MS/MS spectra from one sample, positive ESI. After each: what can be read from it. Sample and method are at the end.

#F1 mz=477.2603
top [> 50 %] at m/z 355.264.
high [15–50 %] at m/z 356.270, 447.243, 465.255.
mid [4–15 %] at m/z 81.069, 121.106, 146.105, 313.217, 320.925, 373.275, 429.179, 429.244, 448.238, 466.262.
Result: Fragments with one fitting formula: 81.069 C6H9+. Formula: undetermined. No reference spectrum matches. Eluted at 4.9 min.

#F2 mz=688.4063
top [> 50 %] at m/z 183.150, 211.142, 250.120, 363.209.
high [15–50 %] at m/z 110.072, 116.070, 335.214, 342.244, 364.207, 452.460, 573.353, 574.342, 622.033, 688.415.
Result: Fragments with one fitting formula: 116.070 C5H10NO2+. Formula: undetermined. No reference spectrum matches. Eluted at 3.7 min.

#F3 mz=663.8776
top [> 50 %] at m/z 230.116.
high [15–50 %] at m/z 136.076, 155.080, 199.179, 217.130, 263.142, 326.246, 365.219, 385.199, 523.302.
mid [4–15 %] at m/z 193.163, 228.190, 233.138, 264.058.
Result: Fragments with one fitting formula: 136.076 C8H10NO+. Formula: undetermined. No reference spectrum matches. Eluted at 3.3 min.

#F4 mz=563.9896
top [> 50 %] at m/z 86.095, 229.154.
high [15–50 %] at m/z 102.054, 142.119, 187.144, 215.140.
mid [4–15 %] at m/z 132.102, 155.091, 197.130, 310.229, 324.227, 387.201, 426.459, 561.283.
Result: Fragments with one fitting formula: 132.102 C6H14NO2+, 102.054 C4H8NO2+. Formula: undetermined. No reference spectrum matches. Eluted at 3.6 min.

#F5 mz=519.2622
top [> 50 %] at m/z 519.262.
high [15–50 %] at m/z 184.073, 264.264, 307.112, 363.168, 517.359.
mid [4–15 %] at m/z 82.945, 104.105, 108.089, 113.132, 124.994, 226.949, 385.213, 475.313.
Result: Fragments with one fitting formula: 113.132 C8H17+. Formula: undetermined. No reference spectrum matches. Eluted at 6.7 min.

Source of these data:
Organism or sample type: Finegoldia magna
MS platform: maXis
Preparation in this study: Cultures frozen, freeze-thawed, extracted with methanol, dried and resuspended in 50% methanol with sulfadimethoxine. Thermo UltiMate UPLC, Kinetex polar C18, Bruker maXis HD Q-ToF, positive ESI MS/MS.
Medium: fecal culture medium with bile salts
Time: 72 h anaerobic incubation
Method: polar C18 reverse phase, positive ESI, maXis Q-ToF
Material: bacterial culture
Extract: methanol
Strain: Finegoldia magna SY01
Study: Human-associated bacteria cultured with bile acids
